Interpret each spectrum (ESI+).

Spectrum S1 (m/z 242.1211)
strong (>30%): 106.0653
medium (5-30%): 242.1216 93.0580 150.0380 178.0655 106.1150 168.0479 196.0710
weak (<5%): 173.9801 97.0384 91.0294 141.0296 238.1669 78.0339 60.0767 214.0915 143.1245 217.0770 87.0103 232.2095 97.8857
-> Ion C12H20NO2S+, likely [M+H]+ of C12H19NO2S; structure open. This scan alone may not settle the call. RT 10.7 min.

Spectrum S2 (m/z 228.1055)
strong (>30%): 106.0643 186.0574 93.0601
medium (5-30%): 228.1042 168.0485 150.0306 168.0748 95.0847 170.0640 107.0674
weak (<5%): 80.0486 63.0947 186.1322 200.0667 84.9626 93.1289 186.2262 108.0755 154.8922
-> Best ion formula, uncertain: C11H18NO2S+. The call may need more than this one scan. RT 10.7 min.

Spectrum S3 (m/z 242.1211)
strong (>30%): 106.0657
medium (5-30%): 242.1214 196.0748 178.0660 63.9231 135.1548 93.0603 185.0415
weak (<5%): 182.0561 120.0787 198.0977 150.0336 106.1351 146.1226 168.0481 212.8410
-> Ion C12H20NO2S+, likely [M+H]+ of C12H19NO2S; structure open. This scan alone may not settle the call. RT 10.9 min.

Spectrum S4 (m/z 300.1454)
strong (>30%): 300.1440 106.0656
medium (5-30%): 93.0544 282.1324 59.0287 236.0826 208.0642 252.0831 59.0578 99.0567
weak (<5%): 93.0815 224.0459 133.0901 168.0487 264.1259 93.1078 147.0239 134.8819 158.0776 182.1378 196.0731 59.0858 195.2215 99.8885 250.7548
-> Candidate ion formulas, none certain: C14H22NO6+ (score 0.76, explains 35%). If right, neutral C14H21NO6, [M+H]+. Low-mass fragments fit 106.0656 C7H8N+, 93.0544 C3H9O3+. RT 10.9 min.

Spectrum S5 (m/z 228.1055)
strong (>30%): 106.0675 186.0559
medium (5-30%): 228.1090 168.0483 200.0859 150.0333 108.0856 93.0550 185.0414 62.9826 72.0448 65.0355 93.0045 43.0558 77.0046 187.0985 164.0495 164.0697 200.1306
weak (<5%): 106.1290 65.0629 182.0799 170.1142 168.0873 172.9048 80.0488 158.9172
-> Best ion formula, uncertain: C11H18NO2S+. RT 10.9 min.

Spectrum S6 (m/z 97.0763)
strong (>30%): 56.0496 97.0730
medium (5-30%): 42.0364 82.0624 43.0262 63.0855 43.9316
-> Composition C5H9N2+; not identified further. This scan alone may not settle the call. RT 10.9 min.

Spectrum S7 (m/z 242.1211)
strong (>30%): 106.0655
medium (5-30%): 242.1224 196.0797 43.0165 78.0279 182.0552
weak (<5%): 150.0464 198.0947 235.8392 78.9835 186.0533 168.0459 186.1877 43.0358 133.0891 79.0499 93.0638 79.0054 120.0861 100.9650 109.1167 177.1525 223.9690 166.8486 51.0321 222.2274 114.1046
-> Ion C12H20NO2S+, likely [M+H]+ of C12H19NO2S; structure open. This scan alone may not settle the call. RT 11.1 min.

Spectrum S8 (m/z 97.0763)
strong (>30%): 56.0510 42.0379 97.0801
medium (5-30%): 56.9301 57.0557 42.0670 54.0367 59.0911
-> Composition C5H9N2+; not identified further. This scan alone may not settle the call. Much of the strong signal is not assigned to this ion. RT 11.1 min.

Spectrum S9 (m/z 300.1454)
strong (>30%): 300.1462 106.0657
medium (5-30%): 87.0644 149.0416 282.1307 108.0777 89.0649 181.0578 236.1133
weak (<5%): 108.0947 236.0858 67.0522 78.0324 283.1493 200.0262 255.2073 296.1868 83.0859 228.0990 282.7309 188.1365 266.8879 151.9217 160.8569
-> Candidate ion formulas, none certain: C14H22NO6+ (score 0.17, explains 34%). Low-mass fragments fit 106.0657 C7H8N+. RT 11.1 min.

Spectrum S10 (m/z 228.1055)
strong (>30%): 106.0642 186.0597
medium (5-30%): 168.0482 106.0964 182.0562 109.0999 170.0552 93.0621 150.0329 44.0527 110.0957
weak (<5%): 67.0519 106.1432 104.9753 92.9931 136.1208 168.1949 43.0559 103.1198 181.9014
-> Ion C11H18NO2S+, likely [M+H]+ of C11H17NO2S; structure open. This scan alone may not settle the call. RT 11.1 min.

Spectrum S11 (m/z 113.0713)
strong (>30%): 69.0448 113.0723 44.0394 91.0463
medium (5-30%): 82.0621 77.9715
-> [M+H]+ of C5H8N2O; best candidate, uncertain: OCCn1ccnc1. RT 11.1 min.
Possible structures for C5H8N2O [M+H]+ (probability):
- 55% OCCn1ccnc1
- 45% not listed

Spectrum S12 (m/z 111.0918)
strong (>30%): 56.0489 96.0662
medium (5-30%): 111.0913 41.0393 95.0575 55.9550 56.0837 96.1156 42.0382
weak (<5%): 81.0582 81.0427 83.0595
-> Composition C6H11N2+; not identified further. Likely class: Azoles. This scan alone may not settle the call. RT 11.2 min.

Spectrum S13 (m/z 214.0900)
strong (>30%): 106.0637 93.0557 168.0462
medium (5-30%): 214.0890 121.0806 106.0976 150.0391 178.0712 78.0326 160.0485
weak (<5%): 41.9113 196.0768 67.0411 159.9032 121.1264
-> Best ion formula, uncertain: C10H16NO2S+. This scan alone may not settle the call. RT 11.2 min.

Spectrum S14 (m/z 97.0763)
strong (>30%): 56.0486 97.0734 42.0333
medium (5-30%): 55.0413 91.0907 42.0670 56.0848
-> Candidate ion formulas, none certain: C5H9N2+ (score 0.81, explains 73%). If right, neutral C5H8N2, [M+H]+. Low-mass fragments fit 56.0486 C3H6N+, 42.0333 C2H4N+. RT 11.2 min.

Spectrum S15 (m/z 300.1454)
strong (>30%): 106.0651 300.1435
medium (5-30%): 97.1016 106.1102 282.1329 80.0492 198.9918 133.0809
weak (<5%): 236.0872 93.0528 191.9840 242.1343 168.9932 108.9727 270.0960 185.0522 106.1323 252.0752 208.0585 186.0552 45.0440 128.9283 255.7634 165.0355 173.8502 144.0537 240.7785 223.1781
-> Candidate ion formulas, none certain: C14H22NO6+ (score 0.77, explains 44%). If right, neutral C14H21NO6, [M+H]+. Low-mass fragments fit 106.0651 C7H8N+, 97.1016 C7H13+, 80.0492 C5H6N+. RT 11.2 min.

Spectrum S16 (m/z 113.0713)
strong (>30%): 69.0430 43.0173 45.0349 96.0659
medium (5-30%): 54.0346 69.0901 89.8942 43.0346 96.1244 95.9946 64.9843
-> Composition C5H9N2O+; not identified further. This scan alone may not settle the call. Much of the strong signal is not assigned to this ion. RT 11.3 min.

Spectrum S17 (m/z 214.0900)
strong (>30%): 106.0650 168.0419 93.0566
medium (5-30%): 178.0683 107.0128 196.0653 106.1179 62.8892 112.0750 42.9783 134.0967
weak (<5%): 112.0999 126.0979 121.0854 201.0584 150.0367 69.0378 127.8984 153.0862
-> Ion C10H16NO2S+, likely [M+H]+ of C10H15NO2S; structure open. RT 11.3 min.

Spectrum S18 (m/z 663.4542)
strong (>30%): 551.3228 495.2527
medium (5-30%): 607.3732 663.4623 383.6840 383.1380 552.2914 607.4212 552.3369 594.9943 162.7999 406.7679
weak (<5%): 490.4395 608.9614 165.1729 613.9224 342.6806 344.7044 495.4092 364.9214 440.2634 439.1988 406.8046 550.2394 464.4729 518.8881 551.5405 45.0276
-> Best ion formula, uncertain: C42H64O4P+. Much of the strong signal is not assigned to this ion. RT 11.3 min.

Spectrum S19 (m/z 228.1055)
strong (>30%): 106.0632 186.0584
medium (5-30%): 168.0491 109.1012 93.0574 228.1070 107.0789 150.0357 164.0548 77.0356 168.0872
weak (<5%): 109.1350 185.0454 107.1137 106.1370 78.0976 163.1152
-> Composition C11H18NO2S+; not identified further. This scan alone may not settle the call. Much of the strong signal is not assigned to this ion. RT 11.4 min.

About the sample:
Organism or sample type: Mus musculus
Study design: Stool and cecal contents from mice were compared across groups: germ free controls, mice humanized with microbiota from an alcoholic cirrhosis donor, and those also treated with Lactobacillus rhamnosus GG. The study asks how alcohol-associated microbiota and LGG affect gut metabolism.
Sample: method: Q-TOF positive mode, MS/MS, CSH column
Title: Metabolomics Workbench ST000321 - GNPS - Effects of LGG on current drinkers gut metabolism
